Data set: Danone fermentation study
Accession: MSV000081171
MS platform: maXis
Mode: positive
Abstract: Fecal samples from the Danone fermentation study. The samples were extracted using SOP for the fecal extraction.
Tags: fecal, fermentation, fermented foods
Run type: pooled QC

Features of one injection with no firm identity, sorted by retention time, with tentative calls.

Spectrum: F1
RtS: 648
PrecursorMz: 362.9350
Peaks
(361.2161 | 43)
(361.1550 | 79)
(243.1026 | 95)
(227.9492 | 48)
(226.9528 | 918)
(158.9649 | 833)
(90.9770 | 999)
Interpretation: Likely salt cluster ion: C2H9O10SNa6+. (p = 0.97)

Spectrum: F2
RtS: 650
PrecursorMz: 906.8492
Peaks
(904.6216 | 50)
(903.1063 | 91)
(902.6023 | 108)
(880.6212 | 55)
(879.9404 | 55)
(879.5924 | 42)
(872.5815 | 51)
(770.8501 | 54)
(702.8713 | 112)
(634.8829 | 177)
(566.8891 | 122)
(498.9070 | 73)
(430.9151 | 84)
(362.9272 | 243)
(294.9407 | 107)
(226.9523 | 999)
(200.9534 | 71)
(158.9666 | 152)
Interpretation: Ion formula probably C57H112NO6+. Some main peaks are unassigned, so the spectrum may be mixed.

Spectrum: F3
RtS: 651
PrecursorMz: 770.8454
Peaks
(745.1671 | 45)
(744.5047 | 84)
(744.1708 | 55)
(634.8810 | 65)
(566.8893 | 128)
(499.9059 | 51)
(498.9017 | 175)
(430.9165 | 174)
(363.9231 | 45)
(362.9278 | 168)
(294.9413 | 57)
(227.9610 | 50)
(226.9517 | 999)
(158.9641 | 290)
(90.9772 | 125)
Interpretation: Likely salt cluster ion: C11H7O18F6Na10+. This scan alone may not settle the call. (p = 0.86)

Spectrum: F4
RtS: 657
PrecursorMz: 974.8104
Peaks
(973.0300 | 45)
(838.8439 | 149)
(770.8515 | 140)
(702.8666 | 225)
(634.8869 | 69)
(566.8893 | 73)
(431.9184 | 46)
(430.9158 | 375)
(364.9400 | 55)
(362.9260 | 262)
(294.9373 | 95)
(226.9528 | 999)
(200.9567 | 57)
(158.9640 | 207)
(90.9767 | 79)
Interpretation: Ion formula probably C63H108NO6+. This scan alone may not settle the call. Some main peaks are unassigned, so the spectrum may be mixed.

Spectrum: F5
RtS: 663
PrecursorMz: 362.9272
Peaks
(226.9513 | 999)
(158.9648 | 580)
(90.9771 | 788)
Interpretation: Reads as inorganic or metal-containing ion. (p = 0.80)

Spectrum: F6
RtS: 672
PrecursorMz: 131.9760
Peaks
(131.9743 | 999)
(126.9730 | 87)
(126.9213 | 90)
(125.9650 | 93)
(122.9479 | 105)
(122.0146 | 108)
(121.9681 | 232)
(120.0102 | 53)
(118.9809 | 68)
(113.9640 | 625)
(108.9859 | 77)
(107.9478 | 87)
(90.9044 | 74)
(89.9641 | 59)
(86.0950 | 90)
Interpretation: Reads as inorganic or metal-containing ion. (p = 0.65)

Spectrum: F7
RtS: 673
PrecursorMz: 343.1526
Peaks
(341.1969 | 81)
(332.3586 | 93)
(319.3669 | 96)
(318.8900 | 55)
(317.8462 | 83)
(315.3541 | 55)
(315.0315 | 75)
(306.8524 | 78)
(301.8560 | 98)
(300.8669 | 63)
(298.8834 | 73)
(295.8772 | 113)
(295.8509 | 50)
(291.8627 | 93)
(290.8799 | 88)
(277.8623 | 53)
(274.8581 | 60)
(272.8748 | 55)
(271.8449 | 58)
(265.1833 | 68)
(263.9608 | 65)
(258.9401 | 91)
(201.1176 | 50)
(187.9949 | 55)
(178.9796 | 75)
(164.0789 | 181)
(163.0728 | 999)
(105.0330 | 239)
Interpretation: Ion formula probably C20H23O5+. Some main peaks are unassigned, so the spectrum may be mixed.

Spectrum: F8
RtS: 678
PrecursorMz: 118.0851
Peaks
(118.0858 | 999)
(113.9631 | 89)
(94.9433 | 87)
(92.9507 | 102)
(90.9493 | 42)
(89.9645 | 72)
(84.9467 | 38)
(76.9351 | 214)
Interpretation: Reads as inorganic or metal-containing ion. This scan alone may not settle the call. (p = 0.59)

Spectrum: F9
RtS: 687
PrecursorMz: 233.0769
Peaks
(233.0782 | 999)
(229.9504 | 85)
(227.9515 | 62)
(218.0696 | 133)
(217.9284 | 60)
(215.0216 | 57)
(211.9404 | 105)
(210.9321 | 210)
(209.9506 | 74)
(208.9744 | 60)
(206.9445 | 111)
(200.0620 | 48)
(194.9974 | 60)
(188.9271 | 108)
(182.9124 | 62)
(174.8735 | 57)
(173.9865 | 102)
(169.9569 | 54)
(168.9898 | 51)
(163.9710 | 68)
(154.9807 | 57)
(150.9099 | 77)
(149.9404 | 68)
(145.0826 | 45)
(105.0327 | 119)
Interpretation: Ion formula probably C11H14NaO4+. This ion alone may not settle the call.

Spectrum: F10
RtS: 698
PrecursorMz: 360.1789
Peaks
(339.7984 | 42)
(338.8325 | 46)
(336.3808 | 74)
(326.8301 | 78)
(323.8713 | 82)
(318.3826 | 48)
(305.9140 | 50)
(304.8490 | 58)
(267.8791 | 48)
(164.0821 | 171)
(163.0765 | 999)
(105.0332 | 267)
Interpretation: Ion formula probably C20H26NO5+. This scan alone may not settle the call.

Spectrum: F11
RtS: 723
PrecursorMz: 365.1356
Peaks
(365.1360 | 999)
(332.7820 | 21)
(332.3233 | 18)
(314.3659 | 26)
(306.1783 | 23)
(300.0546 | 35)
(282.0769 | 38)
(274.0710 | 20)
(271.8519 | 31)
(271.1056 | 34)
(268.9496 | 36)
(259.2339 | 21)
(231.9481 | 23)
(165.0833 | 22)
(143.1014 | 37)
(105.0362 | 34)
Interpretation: Ion formula C20H22NaO5+; adduct and structure open. This ion alone may not settle the call.

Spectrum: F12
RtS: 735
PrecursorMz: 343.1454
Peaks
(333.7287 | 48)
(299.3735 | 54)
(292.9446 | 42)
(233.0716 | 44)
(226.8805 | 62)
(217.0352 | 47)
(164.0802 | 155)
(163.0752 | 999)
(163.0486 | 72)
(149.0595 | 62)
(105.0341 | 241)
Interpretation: Ion formula probably C19H20FN2O3+. This ion alone may not settle the call. (p = 0.68)

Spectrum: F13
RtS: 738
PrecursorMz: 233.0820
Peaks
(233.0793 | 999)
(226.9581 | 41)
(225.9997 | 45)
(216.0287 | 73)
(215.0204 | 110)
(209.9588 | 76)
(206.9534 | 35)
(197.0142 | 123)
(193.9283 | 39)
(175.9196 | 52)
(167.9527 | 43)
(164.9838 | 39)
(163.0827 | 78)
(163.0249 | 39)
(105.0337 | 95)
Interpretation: Ion formula probably C13H13O4+. This scan alone may not settle the call.

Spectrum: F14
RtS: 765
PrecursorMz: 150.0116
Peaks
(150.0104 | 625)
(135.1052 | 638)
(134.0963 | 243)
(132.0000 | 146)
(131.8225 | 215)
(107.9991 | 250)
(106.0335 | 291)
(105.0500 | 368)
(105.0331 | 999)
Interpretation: Neutral losses: H2O to 132.0000.

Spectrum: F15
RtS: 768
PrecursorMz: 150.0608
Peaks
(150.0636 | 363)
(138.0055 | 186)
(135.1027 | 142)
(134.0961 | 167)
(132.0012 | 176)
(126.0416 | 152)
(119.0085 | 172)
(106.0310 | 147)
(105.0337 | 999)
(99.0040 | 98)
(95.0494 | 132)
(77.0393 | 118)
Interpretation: No confident match or formula.

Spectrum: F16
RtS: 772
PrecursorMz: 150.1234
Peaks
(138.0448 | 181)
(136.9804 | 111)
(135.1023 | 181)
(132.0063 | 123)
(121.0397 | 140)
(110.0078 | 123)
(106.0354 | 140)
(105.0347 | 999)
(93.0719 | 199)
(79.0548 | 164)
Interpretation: Not annotated.

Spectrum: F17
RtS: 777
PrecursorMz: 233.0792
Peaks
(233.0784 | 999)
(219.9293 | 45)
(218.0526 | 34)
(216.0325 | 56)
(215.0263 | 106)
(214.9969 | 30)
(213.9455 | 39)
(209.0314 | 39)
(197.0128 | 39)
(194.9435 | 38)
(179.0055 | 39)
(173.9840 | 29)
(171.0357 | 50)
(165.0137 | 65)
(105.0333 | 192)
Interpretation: Ion formula probably C11H14NaO4+. This scan alone may not settle the call.

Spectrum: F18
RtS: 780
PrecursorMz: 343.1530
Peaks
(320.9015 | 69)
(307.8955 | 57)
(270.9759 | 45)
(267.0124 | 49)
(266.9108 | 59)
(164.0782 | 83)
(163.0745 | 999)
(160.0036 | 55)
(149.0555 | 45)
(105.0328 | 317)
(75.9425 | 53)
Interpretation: Tentatively Di(propylene glycol) dibenzoate, CC(COCC(C)OC(=O)c1ccccc1)OC(=O)c1ccccc1 (C20H22O5, [M+H]+). Likely class: Benzene and substituted derivatives. This scan alone may not settle the call. (p = 0.63).
Candidates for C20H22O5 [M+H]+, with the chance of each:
- Di(propylene glycol) dibenzoate, CC(COCC(C)OC(=O)c1ccccc1)OC(=O)c1ccccc1, p=0.63
- 2-(2-benzoyloxypropoxy)propyl benzoate, CC(COC(=O)c1ccccc1)OCC(C)OC(=O)c1ccccc1, p=0.08
- 3-(3-benzoyloxypropoxy)propyl benzoate, O=C(OCCCOCCCOC(=O)c1ccccc1)c1ccccc1, p=0.07
- 2-(1-benzoyloxypropan-2-yloxy)propyl benzoate, CC(COC(=O)c1ccccc1)OC(C)COC(=O)c1ccccc1, p=0.07
- other, p=0.15
